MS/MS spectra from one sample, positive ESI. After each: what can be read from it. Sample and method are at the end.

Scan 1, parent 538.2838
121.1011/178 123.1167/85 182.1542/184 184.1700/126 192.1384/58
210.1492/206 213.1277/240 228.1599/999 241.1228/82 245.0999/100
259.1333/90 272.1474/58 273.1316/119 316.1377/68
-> Tentative formulas, best first: C28H44NO7S+ (score 0.67, explains 93%); C22H45NNaO12+ (score 0.10, explains 97%). If C28H44NO7S+: peaks explained: 273.1316 C17H21OS+, 272.1474 C17H22NS+, 259.1333 C16H19O3+, 245.0999 C15H17OS+, 241.1228 C16H17O2+, 228.1599 C12H22NO3+, 213.1277 C15H17O+, 210.1492 C12H20NO2+, 192.1384 C12H18NO+, 184.1700 C11H22NO+, 182.1542 C11H20NO+, 123.1167 C9H15+, 121.1011 C9H13+. RT 9.6 min.

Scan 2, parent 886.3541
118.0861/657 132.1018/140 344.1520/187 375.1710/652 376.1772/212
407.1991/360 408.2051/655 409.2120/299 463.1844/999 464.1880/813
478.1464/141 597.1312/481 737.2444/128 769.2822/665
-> Low-mass fragments fit 132.1018 C6H14NO2+, 118.0861 C5H12NO2+. RT 9.6 min.

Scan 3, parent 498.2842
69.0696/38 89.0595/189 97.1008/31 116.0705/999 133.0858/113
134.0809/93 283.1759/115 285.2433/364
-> Low-mass fragments fit 134.0809 C5H12NO3+, 133.0858 C6H13O3+, 116.0705 C5H10NO2+, 89.0595 C4H9O2+. Possible markers: 89.0595 (polyethylene glycol unit). RT 9.6 min.

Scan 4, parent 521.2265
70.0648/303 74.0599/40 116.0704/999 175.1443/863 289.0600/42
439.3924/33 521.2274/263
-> Low-mass fragments fit 116.0704 C5H10NO2+, 70.0648 C4H8N+. Possible markers: 70.0648 (proline immonium). RT 9.6 min.

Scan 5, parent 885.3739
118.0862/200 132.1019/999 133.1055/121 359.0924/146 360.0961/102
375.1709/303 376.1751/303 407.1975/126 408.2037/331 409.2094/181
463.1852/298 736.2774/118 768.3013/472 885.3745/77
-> Low-mass fragments fit 132.1019 C6H14NO2+, 118.0862 C5H12NO2+. RT 9.7 min.

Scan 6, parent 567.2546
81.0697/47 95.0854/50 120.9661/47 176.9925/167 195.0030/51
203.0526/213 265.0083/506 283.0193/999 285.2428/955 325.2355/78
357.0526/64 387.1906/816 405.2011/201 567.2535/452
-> Tentatively the lipid LPI 14:0 (C23H45O12P, [M+Na]+). (p = 0.53). RT 9.7 min.
Peaks:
- m/z 81.0697 C6H9+
- m/z 95.0854 C7H11+
- m/z 176.9925 C3H7NaO5P+
- m/z 195.0030 C3H9NaO6P+
- m/z 203.0526 C6H12NaO6+
- m/z 265.0083 C6H11NaO8P+
- m/z 283.0193 C6H13NaO9P+
- m/z 285.2428 C17H33O3+
- m/z 325.2355 C17H34NaO4+
- m/z 387.1906 C17H33NaO6P+ loss of C6H12O6
- m/z 405.2011 C17H35NaO7P+ loss of C6H10O5
- m/z 567.2535 C23H45NaO12P+ precursor

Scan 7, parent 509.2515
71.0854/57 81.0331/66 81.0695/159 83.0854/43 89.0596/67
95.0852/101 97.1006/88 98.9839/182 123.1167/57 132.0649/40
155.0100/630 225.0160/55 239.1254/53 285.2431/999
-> Tentatively the lipid LPI 14:0 (C23H45O12P, [M+H-2H2O]+). Another ion of the same compound would help confirm this. (p = 0.50). RT 9.7 min.
Peaks:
- m/z 71.0854 C5H11+
- m/z 81.0331 C5H5O+
- m/z 81.0695 C6H9+
- m/z 83.0854 C6H11+
- m/z 89.0596 C4H9O2+
- m/z 95.0852 C7H11+
- m/z 97.1006 C7H13+
- m/z 98.9839 H4O4P+
- m/z 123.1167 C9H15+
- m/z 155.0100 C3H8O5P+
- m/z 225.0160 C6H10O7P+
- m/z 285.2431 C17H33O3+

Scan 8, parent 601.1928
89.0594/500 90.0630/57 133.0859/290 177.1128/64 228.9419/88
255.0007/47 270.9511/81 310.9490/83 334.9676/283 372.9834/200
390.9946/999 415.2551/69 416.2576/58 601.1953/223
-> Low-mass fragments fit 133.0859 C6H13O3+, 89.0594 C4H9O2+. Possible markers: 133.0859 (polyethylene glycol unit), 89.0594 (polyethylene glycol unit). RT 9.7 min.

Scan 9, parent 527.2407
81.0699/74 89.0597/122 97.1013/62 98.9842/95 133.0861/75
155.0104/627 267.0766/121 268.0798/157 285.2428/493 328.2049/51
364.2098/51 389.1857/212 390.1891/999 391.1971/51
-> Low-mass fragments fit 133.0861 C6H13O3+, 97.1013 C7H13+, 89.0597 C4H9O2+, 81.0699 C6H9+. RT 9.7 min.

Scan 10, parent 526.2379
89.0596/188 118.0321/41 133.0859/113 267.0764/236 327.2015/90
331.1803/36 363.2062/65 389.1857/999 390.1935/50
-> Low-mass fragments fit 133.0859 C6H13O3+, 89.0596 C4H9O2+. Possible markers: 89.0596 (polyethylene glycol unit). RT 9.7 min.

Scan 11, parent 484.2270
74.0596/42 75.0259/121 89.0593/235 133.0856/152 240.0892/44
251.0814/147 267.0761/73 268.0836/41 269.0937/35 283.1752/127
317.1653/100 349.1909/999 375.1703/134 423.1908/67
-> Low-mass fragments fit 133.0856 C6H13O3+, 89.0593 C4H9O2+. Possible markers: 133.0856 (polyethylene glycol unit), 89.0593 (polyethylene glycol unit). RT 9.7 min.

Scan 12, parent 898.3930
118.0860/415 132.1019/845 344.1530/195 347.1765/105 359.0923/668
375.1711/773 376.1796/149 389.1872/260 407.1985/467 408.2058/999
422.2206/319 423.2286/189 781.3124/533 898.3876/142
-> Low-mass fragments fit 132.1019 C6H14NO2+, 118.0860 C5H12NO2+. RT 9.8 min.

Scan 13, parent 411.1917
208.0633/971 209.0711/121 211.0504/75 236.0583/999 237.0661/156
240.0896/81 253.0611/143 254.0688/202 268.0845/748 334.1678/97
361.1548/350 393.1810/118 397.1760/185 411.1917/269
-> [M+H]+ of C23H26N2O5; a weak lead is COC(=O)c1cccc2nc3c(C(O)C(CCC(C)C)C(=O)OC)cccc3nc12 or something close to it. (p = 0.51). RT 9.8 min.
Candidates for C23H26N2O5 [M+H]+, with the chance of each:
- COC(=O)c1cccc2nc3c(C(O)C(CCC(C)C)C(=O)OC)cccc3nc12: 14%
- CCCCCC(C(=O)OC)C(O)c1cccc2nc3c(C(=O)OC)cccc3nc12: 5%
- none of these: 81%
Peaks:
- m/z 208.0633 C13H8N2O+•
- m/z 209.0711 C13H9N2O+
- m/z 211.0504 C12H7N2O2+
- m/z 236.0583 C14H8N2O2+•
- m/z 237.0661 C14H9N2O2+ loss of C9H18O3
- m/z 253.0611 C14H9N2O3+ loss of C9H18O2
- m/z 254.0688 C14H10N2O3+•
- m/z 268.0845 C15H12N2O3+•
- m/z 361.1548 C22H21N2O3+ loss of CH6O2
- m/z 393.1810 C23H25N2O4+ loss of H2O
- m/z 397.1760 C22H25N2O5+ loss of CH2
- m/z 411.1917 C23H27N2O5+ precursor

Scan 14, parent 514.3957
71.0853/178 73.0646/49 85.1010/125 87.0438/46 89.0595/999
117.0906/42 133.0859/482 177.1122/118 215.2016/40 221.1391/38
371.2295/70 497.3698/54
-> Tentatively CCCCCCCCCOCCOCCOCCOCCOCCOCCOCCOCCO (C25H52O9, [M+NH4]+). (p = 0.63). RT 9.8 min.
Candidates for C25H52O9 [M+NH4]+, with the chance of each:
- CCCCCCCCCOCCOCCOCCOCCOCCOCCOCCOCCO: 63%
- none of these: 37%
Peaks:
- m/z 71.0853 C5H11+
- m/z 73.0646 C4H9O+
- m/z 85.1010 C6H13+
- m/z 87.0438 C4H7O2+
- m/z 89.0595 C4H9O2+
- m/z 117.0906 C6H13O2+
- m/z 133.0859 C6H13O3+
- m/z 177.1122 C8H17O4+
- m/z 497.3698 C25H53O9+ loss of NH3

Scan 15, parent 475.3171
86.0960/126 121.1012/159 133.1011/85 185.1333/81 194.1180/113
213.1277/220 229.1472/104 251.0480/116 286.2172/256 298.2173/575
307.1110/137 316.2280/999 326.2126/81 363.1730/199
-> C27H43N2O5+; most likely C27H42N2O5 as [M+H]+. No structure assigned. (p = 0.84). RT 9.9 min.
Peaks:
- m/z 86.0960 C5H12N+
- m/z 121.1012 C9H13+
- m/z 133.1011 C10H13+
- m/z 185.1333 C14H17+
- m/z 194.1180 C11H16NO2+
- m/z 213.1277 C15H17O+
- m/z 286.2172 C19H28NO+ loss of C8H15NO4
- m/z 298.2173 C20H28NO+ loss of C7H15NO4
- m/z 316.2280 C20H30NO2+ loss of C7H13NO3

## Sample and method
Organism: Amycolatopsis japonicum
MS platform: Orbitrap ID-X
Study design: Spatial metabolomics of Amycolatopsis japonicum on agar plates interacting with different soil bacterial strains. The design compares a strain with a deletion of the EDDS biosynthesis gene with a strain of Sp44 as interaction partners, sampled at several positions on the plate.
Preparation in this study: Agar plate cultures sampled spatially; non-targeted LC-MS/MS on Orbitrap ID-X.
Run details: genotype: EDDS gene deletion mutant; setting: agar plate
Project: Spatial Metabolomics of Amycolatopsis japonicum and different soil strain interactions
